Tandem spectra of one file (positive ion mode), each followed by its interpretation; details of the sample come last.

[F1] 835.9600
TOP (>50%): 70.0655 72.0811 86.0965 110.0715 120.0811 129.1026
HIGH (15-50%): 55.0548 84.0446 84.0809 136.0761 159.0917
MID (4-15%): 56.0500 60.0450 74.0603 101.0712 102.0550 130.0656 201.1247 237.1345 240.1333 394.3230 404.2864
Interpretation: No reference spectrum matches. No confident formula. Fragments with one fitting formula: 159.0917 C10H11N2+, 136.0761 C8H10NO+, 130.0656 C9H8N+, 129.1026 C6H13N2O+, 120.0811 C8H10N+, 110.0715 C5H8N3+, 102.0550 C4H8NO2+, 101.0712 C4H9N2O+, 86.0965 C5H12N+, 84.0809 C5H10N+, 84.0446 C4H6NO+, 74.0603 C3H8NO+, 72.0811 C4H10N+, 70.0655 C4H8N+, 60.0450 C2H6NO+, 56.0500 C3H6N+, 55.0548 C4H7+. Observed at 241 s.

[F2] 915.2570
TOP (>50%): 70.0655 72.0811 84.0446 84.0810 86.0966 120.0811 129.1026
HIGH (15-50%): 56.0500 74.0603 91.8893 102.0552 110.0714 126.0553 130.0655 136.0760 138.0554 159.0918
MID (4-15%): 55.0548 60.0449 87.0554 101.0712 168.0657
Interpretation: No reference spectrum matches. No confident formula. Fragments with one fitting formula: 168.0657 C8H10NO3+, 159.0918 C10H11N2+, 138.0554 C7H8NO2+, 136.0760 C8H10NO+, 130.0655 C9H8N+, 129.1026 C6H13N2O+, 126.0553 C6H8NO2+, 120.0811 C8H10N+, 110.0714 C5H8N3+, 102.0552 C4H8NO2+, 101.0712 C4H9N2O+, 87.0554 C3H7N2O+, 86.0966 C5H12N+, 84.0810 C5H10N+, 84.0446 C4H6NO+, 74.0603 C3H8NO+, 72.0811 C4H10N+, 70.0655 C4H8N+, 60.0449 C2H6NO+, 56.0500 C3H6N+, 55.0548 C4H7+. Observed at 258 s.

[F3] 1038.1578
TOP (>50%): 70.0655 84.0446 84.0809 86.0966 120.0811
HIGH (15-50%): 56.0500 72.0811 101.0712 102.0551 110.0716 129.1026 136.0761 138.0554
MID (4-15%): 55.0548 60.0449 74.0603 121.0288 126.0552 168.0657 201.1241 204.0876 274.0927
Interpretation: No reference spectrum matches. No confident formula. Fragments with one fitting formula: 168.0657 C8H10NO3+, 138.0554 C7H8NO2+, 136.0761 C8H10NO+, 129.1026 C6H13N2O+, 126.0552 C6H8NO2+, 120.0811 C8H10N+, 110.0716 C5H8N3+, 102.0551 C4H8NO2+, 101.0712 C4H9N2O+, 86.0966 C5H12N+, 84.0809 C5H10N+, 84.0446 C4H6NO+, 74.0603 C3H8NO+, 72.0811 C4H10N+, 70.0655 C4H8N+, 60.0449 C2H6NO+, 56.0500 C3H6N+, 55.0548 C4H7+. Observed at 252 s.

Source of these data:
Organism: Homo sapiens
Mass spectrometer: Q Exactive
Study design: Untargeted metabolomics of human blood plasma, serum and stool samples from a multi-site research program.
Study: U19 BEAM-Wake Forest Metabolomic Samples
